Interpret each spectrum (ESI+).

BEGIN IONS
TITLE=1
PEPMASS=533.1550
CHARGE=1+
196.0426 999 C9H10NO2S+
177.0328 695
188.0705 372 C11H10NO2+
299.0688 348 C12H15N2O5S+
210.0219 312 C9H8NO3S+
198.0219 280 C8H8NO3S+
251.0480 244
130.0498 180 C5H8NO3+
233.0589 140
166.0499 134 C8H8NO3+
231.0434 127
197.0460 122
179.0485 119
170.0270 114 C7H8NO2S+
205.0971 108 C11H13N2O2+
337.0481 106 C14H13N2O6S+ (loss of C6H16N2O5)
138.0550 103 C7H8NO2+
354.0757 103 C14H16N3O6S+ (loss of C6H13NO5)
252.0321 82
162.0220 81 C5H8NO3S+
426.0965 78 C17H20N3O8S+ (loss of C3H9NO3)
146.0599 77 C9H8NO+
288.0643 72
131.0451 68 C4H7N2O3+
234.0220 68 C11H8NO3S+
306.0744 67 C10H16N3O6S+
76.0395 62 C2H6NO2+
309.0529 61 C13H13N2O5S+
END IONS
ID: Likely formula C20H28N4O11S ([M+H]+, ion C20H29N4O11S+). Estimated probability 0.80. Retention time: 1.1 min.

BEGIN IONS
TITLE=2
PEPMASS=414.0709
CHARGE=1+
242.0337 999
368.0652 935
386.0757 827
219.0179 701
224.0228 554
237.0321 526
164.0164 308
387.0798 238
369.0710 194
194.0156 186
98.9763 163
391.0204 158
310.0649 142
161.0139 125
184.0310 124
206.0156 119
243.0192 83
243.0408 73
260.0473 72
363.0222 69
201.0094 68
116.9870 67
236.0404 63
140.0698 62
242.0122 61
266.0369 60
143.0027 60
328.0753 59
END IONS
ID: Neutral losses: CO to 386.0757, CH2O2 to 368.0652. Tentative formulas, best first: C19H16ClF3NO4+ 0.48. Retention time: 1.1 min.

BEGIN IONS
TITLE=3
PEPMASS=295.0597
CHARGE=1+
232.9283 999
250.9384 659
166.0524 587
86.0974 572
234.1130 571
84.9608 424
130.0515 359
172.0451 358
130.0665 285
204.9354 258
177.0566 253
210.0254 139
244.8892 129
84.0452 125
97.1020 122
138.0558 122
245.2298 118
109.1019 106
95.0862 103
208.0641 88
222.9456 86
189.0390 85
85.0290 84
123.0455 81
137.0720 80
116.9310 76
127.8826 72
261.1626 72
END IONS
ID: Likely inorganic or metal-containing ion. A better scan would help confirm this. Estimated probability 0.78. Retention time: 1.1 min.

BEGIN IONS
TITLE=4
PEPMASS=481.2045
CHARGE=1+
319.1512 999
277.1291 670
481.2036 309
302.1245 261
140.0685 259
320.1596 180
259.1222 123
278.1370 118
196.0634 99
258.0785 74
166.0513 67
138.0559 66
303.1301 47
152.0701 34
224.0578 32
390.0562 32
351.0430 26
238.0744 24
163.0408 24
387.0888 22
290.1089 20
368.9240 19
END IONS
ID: Neutral losses: C6H10O5 to 319.1512. Low-mass fragments fit 138.0559 C7H8NO2+. Retention time: 1.1 min.

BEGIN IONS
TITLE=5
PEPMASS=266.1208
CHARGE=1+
204.1021 999 C12H14NO2+ (loss of C2H6S)
147.0441 472 C9H7O2+ (loss of C5H13NS)
205.1055 157
148.0474 53
177.0543 18
END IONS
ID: Likely formula C14H20NO2S ([M]+, ion C14H20NO2S+). Estimated probability 0.87. Retention time: 1.2 min.
Candidates for C14H20NO2S [M]+, with the chance of each: C[S+](C)CCCNC(=O)C=Cc1ccc(O)cc1 (in silico): 24% | something else: 76%

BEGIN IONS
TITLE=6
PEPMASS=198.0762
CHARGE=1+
140.0706 999 C7H10NO2+ (loss of C2H2O2)
128.9507 293
146.9614 239
158.9613 137
198.0762 122 C9H12NO4+ (precursor)
125.0026 119
174.9849 111
141.0742 110
135.9453 110
100.0757 107 C5H10NO+ (loss of C4H2O3)
123.0441 107 C7H7O2+ (loss of C2H5NO2)
176.9832 94
158.0028 67
88.9686 61
153.9558 61
122.0600 60 C7H8NO+ (loss of C2H4O3)
179.0537 58
140.0480 57
151.0587 55
125.9626 47
106.9920 46
150.0550 45 C8H8NO2+ (loss of CH4O2)
180.0292 45
95.0501 32
139.0645 31
152.0725 31
125.0487 28
107.9517 28
END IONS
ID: Ion formula probably C9H12NO4+. A better scan would help confirm this. Estimated probability 0.76. Retention time: 1.2 min.

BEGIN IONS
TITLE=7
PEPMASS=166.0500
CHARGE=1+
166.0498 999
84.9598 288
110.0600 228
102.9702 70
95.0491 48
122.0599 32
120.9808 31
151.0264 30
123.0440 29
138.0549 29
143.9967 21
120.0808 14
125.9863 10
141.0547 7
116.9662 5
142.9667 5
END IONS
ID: The ion is C8H8NO3+. May be an in-source fragment. Retention time: 1.2 min.

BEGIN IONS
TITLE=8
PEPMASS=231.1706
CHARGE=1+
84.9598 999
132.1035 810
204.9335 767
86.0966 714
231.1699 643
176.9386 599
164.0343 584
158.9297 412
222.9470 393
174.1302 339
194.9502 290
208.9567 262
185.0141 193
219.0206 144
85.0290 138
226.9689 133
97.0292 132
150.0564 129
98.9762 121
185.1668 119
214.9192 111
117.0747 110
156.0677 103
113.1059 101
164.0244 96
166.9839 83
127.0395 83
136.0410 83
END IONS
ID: Likely formula C11H22N2O3 ([M+H]+, ion C11H23N2O3+). Some main peaks are unassigned, so the spectrum may be mixed. Retention time: 1.2 min.

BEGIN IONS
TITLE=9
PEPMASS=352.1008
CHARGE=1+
352.1005 999 C14H19NNaO8+ (precursor)
190.0474 201 C8H9NNaO3+ (loss of C6H10O5)
185.0419 20 C6H10NaO5+ (loss of C8H9NO3)
191.0537 17
END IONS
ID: Likely formula C14H19NO8 ([M+Na]+, ion C14H19NNaO8+). Estimated probability 0.71. Retention time: 1.2 min.
Candidates for C14H19NO8 [M+Na]+, with the chance of each: Lithospermoside, N#CC=C1C=CC(O)C(O)C1OC1OC(CO)C(O)C(O)C1O: 10% | something else: 90%

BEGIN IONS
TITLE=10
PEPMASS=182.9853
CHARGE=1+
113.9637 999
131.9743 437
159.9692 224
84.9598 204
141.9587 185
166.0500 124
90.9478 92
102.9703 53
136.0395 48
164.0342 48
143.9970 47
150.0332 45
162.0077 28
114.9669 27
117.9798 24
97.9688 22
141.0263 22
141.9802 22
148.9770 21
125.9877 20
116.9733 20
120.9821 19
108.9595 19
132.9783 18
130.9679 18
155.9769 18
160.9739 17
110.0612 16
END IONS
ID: Likely inorganic or metal-containing ion. Estimated probability 0.80. Retention time: 1.2 min.

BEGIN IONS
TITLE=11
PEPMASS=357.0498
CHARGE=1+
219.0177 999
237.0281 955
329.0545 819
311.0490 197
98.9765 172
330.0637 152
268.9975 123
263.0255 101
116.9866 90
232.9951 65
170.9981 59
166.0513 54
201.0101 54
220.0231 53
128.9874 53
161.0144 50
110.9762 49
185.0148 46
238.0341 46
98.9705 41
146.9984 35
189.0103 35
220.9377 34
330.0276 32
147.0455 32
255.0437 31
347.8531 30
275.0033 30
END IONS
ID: Neutral losses: CO to 329.0545. Tentative formulas, best first: C12H13N4O7S+ 0.56. Top candidate: [M+H]+ of C12H12N4O7S. Under C12H13N4O7S+: fragments: 329.0545 C11H13N4O6S+, 268.9975 C8H5N4O5S+, 237.0281 C5H9N4O5S+, 219.0177 C5H7N4O4S+, 170.9981 C4H3N4O2S+. Retention time: 1.2 min.

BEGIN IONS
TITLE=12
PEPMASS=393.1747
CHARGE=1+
393.1734 999 C15H30NaO10+ (precursor)
231.1201 101 C9H20NaO5+ (loss of C6H10O5)
149.0254 61
150.0285 35
138.0558 19
128.1079 10
339.1955 8
151.0298 7
232.1270 7
247.8716 7
342.9258 7
111.0449 6 C6H7O2+
86.0969 6
END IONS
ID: Likely formula C15H30O10 ([M+Na]+, ion C15H30NaO10+). A better scan would help confirm this. Estimated probability 0.79. Retention time: 1.2 min.

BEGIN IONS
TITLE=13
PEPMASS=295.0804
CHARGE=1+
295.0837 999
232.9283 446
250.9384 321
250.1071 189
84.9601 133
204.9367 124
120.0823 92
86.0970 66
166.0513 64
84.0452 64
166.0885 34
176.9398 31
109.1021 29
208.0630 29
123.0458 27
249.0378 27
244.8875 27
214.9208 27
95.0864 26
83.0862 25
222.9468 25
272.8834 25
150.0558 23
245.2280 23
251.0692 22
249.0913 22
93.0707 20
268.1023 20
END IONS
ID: Likely inorganic or metal-containing ion. Estimated probability 0.80. Retention time: 1.3 min.

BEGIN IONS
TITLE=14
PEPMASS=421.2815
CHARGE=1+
421.2809 999 C22H37N4O4+ (precursor)
147.0441 479 C9H7O2+
129.1386 439 C7H17N2+
130.0863 319 C6H12NO2+
201.1597 318 C10H21N2O2+
112.1121 313 C7H14N+
275.2434 109 C13H31N4O2+ (loss of C9H6O2)
204.1020 105 C12H14NO2+
275.1752 64 C16H23N2O2+ (loss of C6H14N2O2)
347.1972 62 C19H27N2O4+ (loss of C3H10N2)
148.0475 57
202.1629 43
84.0809 41 C5H10N+
112.0759 35 C6H10NO+
130.1422 35
404.2549 33 C22H34N3O4+ (loss of NH3)
119.0491 30 C8H7O+
276.2463 28
166.0500 27 C8H8NO3+
183.1492 26 C10H19N2O+
218.1176 25 C13H16NO2+
113.1153 22
129.1024 20 C6H13N2O+
131.0899 18
205.1053 17
379.1433 15
276.1782 15
348.1986 15
END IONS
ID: Likely formula C22H36N4O4 ([M+H]+, ion C22H37N4O4+). Estimated probability 0.89. Retention time: 1.3 min.

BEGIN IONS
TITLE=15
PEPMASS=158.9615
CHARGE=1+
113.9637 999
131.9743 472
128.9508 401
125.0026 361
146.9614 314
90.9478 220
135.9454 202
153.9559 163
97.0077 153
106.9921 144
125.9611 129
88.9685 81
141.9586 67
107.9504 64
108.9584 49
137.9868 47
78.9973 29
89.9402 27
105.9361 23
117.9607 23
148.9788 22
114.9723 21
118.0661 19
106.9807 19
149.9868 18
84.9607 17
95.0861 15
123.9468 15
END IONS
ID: Likely inorganic or metal-containing ion. Estimated probability 0.80. Retention time: 1.3 min.

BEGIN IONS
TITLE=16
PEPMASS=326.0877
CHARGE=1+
164.0343 999 C8H6NO3+ (loss of C6H10O5)
136.0411 163
85.0285 116 C4H5O2+
165.0380 109
273.0800 59
97.0295 54
147.0460 50
127.0406 42
84.9607 20
111.0449 19
145.0515 18
166.0517 16
158.9981 16
219.0193 15
267.1008 14
98.9848 13
98.9763 13
81.0341 13
213.1259 13
189.0574 12
177.0094 12
276.8391 11
113.9067 11
261.0301 10
END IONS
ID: Likely formula C14H15NO8 ([M+H]+, ion C14H16NO8+). A better scan would help confirm this. Estimated probability 0.72. Retention time: 1.3 min.

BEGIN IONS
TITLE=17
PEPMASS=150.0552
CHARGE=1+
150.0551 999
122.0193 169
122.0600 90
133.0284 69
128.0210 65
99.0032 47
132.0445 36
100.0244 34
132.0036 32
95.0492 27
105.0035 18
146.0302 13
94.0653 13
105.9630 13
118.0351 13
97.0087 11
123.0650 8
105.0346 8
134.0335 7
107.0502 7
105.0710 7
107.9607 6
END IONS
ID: Likely formula C8H7NO2 ([M+H]+, ion C8H8NO2+). Retention time: 1.3 min.

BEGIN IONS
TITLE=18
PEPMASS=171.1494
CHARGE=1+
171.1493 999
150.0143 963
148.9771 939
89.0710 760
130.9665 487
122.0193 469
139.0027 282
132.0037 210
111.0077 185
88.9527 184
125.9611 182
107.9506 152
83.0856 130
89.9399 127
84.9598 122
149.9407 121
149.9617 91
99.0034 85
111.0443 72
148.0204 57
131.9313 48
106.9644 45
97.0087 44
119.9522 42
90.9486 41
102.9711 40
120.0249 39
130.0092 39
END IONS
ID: Ion formula probably C9H19N2O+. A better scan would help confirm this. Some main peaks are unassigned, so the spectrum may be mixed. Retention time: 1.3 min.

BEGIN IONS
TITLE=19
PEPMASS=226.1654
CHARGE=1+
103.0754 999 C5H11O2+ (loss of C4H13NO3)
89.0598 532 C4H9O2+ (loss of C5H15NO3)
209.1387 511 C9H21O5+ (loss of NH3)
133.0858 249 C6H13O3+ (loss of C3H11NO2)
170.0811 222
163.9427 206
194.0450 158
138.0553 155
165.0426 151
208.0605 148
182.0449 138
84.9599 134
181.9535 121
181.0505 120
162.0094 111
210.0429 93
128.9524 88
147.1037 80
104.0801 76
155.0720 75
90.9776 74
155.0597 74
184.9716 71
166.0519 68
158.9986 66
210.1444 63
140.0485 40
86.0970 38
END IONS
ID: [M+NH4]+ of C9H20O5; best candidate, uncertain: COCCOCCOCCOCCO. Likely class: Organooxygen compounds. Estimated probability 0.63. Retention time: 1.3 min.
Candidates for C9H20O5 [M+NH4]+, with the chance of each: COCCOCCOCCOCCO: 63% | something else: 37%

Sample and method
Species: Zea mays
Mass spectrometer: Q-Exactive
Preparation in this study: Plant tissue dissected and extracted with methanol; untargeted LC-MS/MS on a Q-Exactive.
Treatment: untreated control
Extract: methanol
Material: corn plant tissue
Dataset: Corn-Bacillus Interaction V
Keywords: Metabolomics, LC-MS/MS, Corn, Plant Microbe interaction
